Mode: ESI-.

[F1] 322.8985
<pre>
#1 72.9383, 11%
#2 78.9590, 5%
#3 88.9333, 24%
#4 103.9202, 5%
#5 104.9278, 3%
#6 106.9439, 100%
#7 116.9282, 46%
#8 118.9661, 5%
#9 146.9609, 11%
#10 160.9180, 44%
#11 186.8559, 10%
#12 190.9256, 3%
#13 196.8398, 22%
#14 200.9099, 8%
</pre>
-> Reads as inorganic or metal-containing ion. Energy setting: 50.

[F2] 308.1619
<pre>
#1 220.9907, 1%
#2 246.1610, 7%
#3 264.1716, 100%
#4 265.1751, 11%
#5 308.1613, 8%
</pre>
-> Tentative composition C15H22N3O4-. Energy setting: 20.
Peaks: 246.1610 C14H20N3O- loss of CH2O3; 264.1716 C14H22N3O2- loss of CO2; 308.1613 C15H22N3O4- precursor

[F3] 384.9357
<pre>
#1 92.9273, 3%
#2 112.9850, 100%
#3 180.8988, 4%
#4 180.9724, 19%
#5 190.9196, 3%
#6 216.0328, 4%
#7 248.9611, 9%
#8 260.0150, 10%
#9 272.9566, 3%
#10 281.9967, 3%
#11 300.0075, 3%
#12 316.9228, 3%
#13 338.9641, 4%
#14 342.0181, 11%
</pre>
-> Reads as inorganic or metal-containing ion. Energy setting: 20.

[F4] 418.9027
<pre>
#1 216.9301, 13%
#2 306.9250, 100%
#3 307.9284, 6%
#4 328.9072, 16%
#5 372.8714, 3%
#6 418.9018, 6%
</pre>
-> Reads as inorganic or metal-containing ion. Energy setting: 10.

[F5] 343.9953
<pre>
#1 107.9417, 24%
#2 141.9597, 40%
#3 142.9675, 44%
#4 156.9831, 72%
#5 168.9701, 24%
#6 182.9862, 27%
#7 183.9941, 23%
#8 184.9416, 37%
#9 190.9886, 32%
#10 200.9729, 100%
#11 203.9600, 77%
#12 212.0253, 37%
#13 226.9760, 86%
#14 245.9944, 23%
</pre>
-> Reads as inorganic or metal-containing ion. Energy setting: 50.

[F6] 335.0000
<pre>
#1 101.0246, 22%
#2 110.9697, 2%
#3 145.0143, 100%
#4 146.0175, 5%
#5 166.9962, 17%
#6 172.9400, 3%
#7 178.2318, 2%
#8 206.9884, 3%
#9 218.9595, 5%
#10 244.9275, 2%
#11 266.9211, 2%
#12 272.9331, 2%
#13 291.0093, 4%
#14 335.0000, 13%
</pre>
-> Low-mass fragments fit 101.0246 C4H5O3-. Ranked ion formulas (unconfirmed): C12H12ClO7S- 0.12. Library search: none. Energy setting: 20.

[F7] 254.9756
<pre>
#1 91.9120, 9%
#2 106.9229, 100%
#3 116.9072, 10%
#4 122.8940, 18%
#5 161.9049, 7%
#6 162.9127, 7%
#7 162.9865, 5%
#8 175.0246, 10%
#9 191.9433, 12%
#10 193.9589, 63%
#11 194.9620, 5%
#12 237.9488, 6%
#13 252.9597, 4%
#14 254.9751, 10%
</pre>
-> Reads as inorganic or metal-containing ion. Energy setting: 20.

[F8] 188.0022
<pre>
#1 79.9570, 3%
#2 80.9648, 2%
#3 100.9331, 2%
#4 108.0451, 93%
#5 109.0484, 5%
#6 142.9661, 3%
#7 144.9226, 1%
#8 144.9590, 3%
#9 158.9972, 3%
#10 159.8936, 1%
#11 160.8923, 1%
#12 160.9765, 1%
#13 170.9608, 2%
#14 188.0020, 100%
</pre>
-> Mass differences fit SO3 to 108.0451. Low-mass fragments fit 108.0451 C6H6NO-. Ranked ion formulas (unconfirmed): C6H6NO4S- 0.89. If right, neutral C6H7NO4S, [M-H]-. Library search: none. Energy setting: 20.

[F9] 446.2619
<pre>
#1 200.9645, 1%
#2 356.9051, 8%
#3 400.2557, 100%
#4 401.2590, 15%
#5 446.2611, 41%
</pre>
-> Tentative composition C19H36N5O7-. Energy setting: 10.
Peaks: 400.2557 C18H34N5O5- loss of CH2O2; 446.2611 C19H36N5O7- precursor

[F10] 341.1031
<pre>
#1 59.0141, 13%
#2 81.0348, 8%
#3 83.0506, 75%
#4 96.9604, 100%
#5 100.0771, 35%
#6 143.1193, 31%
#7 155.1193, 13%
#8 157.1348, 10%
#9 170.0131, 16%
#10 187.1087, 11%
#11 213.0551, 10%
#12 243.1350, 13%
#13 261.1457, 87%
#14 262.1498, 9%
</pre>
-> Mass differences fit SO3 to 261.1457. Low-mass fragments fit 157.1348 C8H17N2O-, 155.1193 C8H15N2O-, 143.1193 C7H15N2O-, 100.0771 C5H10NO-, 83.0506 C5H7O-, 81.0348 C5H5O-, 59.0141 C2H3O2-. No formula scored well. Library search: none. Energy setting: 50.

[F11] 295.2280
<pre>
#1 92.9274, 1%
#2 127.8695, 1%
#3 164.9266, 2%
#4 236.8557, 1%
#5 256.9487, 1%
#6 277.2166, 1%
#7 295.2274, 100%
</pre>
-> Ion C18H31O3-, likely [M-H]- of C18H32O3; structure open. Energy setting: 10.

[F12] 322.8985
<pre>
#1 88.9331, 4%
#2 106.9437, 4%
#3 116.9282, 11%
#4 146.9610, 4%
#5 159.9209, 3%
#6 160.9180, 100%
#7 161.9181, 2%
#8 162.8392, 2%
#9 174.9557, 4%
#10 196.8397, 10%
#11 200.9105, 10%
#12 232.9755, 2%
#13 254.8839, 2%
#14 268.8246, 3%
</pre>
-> Reads as inorganic or metal-containing ion. Energy setting: 30.

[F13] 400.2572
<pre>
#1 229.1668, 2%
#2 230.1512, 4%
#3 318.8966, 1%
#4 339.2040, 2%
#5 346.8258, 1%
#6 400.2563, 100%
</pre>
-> Ion C18H34N5O5-, likely [M-H]- of C18H35N5O5; structure open. A better scan would help confirm this. Energy setting: 20.
Peaks: 229.1668 C10H21N4O2- loss of C8H13NO3; 230.1512 C10H20N3O3- loss of C8H14N2O2; 339.2040 C16H27N4O4- loss of C2H7NO; 400.2563 C18H34N5O5- precursor

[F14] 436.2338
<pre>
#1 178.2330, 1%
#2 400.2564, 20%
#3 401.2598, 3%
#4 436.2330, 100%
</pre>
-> Ion C18H35ClN5O5-, likely [M+Cl]- of C18H35N5O5; structure open. This ion alone may not settle the call. Energy setting: 20.
Peaks: 400.2564 C18H34N5O5- loss of HCl; 436.2330 C18H35ClN5O5- precursor

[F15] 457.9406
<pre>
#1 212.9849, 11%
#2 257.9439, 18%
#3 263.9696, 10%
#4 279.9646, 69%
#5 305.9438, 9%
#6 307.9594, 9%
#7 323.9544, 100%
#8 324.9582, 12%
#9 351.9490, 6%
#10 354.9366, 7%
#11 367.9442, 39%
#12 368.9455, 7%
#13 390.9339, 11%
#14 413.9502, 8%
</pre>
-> Reads as inorganic or metal-containing ion. Energy setting: 20.

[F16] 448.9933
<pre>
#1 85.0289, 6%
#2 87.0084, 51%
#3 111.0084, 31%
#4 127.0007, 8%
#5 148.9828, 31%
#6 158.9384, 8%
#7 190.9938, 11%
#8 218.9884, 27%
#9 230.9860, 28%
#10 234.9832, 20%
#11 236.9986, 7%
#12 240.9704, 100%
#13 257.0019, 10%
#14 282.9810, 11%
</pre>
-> Low-mass fragments fit 111.0084 C5H3O3-, 87.0084 C3H3O3-, 85.0289 C4H5O2-. No formula scored well. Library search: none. Energy setting: 50.

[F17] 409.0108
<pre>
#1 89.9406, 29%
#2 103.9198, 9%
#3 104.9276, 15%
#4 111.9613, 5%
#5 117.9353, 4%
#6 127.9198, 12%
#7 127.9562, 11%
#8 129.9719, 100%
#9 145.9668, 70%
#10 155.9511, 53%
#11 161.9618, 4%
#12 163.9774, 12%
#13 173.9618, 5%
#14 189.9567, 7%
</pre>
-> Reads as inorganic or metal-containing ion. Energy setting: 50.

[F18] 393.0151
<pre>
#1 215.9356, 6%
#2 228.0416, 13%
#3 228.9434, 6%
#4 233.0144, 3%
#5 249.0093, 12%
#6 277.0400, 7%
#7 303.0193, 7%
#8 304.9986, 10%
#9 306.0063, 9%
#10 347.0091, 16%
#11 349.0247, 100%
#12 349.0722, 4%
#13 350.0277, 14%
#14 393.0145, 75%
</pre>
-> Mass differences fit CO2 to 349.0247, CH2O2 to 347.0091. No formula scored well. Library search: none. Energy setting: 10.

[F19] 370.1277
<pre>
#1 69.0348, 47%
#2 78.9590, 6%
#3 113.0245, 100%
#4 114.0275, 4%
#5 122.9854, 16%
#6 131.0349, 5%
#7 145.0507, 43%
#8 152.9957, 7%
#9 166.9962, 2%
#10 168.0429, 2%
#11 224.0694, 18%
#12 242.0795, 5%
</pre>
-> Mass differences fit C6H10O4 to 224.0694. Low-mass fragments fit 145.0507 C6H9O4-, 131.0349 C5H7O4-, 113.0245 C5H5O3-, 69.0348 C4H5O-. Ranked ion formulas (unconfirmed): C13H25NO9P- 0.39. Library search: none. Energy setting: 30.

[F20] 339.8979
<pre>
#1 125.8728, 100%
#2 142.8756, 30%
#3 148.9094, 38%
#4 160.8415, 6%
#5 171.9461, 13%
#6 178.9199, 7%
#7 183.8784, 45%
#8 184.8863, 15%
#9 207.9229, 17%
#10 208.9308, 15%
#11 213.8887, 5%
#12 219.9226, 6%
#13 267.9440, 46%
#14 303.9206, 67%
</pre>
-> Reads as inorganic or metal-containing ion. Energy setting: 30.

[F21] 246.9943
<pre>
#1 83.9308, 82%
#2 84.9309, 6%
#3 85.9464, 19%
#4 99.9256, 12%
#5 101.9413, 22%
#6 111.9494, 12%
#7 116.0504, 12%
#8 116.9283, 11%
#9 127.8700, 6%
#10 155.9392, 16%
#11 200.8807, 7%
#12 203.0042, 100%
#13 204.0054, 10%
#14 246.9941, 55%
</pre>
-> Reads as inorganic or metal-containing ion. Energy setting: 20.

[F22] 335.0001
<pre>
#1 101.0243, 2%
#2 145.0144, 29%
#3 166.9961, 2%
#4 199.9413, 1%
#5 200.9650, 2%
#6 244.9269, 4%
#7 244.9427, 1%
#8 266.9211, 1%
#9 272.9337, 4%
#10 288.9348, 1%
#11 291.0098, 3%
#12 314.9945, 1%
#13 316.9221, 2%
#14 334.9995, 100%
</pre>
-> Low-mass fragments fit 101.0243 C4H5O3-. No formula scored well. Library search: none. Energy setting: 10.

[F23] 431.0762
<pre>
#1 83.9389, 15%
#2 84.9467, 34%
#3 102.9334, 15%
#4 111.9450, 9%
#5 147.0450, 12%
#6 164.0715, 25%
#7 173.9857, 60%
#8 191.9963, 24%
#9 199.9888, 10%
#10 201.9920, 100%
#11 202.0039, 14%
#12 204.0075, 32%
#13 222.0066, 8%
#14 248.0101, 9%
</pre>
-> No formula scored well. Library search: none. Energy setting: 50.

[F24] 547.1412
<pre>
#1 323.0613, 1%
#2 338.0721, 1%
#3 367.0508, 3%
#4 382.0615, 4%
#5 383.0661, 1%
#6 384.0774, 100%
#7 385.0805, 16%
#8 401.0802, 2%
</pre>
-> Ranked ion formulas (unconfirmed): C21H27N2O15- 0.65. If right, neutral C21H28N2O15, [M-H]-. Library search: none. Energy setting: 20.

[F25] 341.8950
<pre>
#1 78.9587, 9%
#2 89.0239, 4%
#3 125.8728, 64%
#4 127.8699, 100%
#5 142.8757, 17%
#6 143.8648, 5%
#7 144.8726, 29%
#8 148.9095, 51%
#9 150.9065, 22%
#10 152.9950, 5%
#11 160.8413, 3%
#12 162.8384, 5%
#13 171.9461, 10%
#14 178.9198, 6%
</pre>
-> Reads as inorganic or metal-containing ion. Energy setting: 50.

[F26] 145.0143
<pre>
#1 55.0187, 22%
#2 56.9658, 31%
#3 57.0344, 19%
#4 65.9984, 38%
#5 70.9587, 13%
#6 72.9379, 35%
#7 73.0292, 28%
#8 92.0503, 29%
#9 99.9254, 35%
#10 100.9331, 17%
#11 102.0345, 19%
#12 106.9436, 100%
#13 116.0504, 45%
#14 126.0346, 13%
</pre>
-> Ion C5H5O5-, likely [M-H]- of C5H6O5; structure open. Energy setting: 50.

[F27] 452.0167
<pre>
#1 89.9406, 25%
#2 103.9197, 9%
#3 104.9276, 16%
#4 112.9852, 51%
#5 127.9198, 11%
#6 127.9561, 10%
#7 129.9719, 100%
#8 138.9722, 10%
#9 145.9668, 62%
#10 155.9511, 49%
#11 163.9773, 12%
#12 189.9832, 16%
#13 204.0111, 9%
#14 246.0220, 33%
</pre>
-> Reads as inorganic or metal-containing ion. Energy setting: 50.

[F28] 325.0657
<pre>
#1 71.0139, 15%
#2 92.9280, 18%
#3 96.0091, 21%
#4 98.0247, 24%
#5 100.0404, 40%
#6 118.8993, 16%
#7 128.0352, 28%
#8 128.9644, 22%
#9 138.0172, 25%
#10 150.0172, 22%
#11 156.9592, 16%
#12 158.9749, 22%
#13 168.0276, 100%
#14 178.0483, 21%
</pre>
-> Low-mass fragments fit 128.0352 C5H6NO3-, 100.0404 C4H6NO2-, 98.0247 C4H4NO2-, 96.0091 C4H2NO2-, 71.0139 C3H3O2-. No formula scored well. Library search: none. Energy setting: 50.

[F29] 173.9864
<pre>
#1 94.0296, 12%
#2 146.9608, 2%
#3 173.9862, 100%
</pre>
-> Ion C5H4NO4S-, likely [M-H]- of C5H5NO4S; structure open. Energy setting: 10.
Peaks: 94.0296 C5H4NO- loss of SO3; 173.9862 C5H4NO4S- precursor

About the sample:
Species named by the depositors: Homo sapiens
Project: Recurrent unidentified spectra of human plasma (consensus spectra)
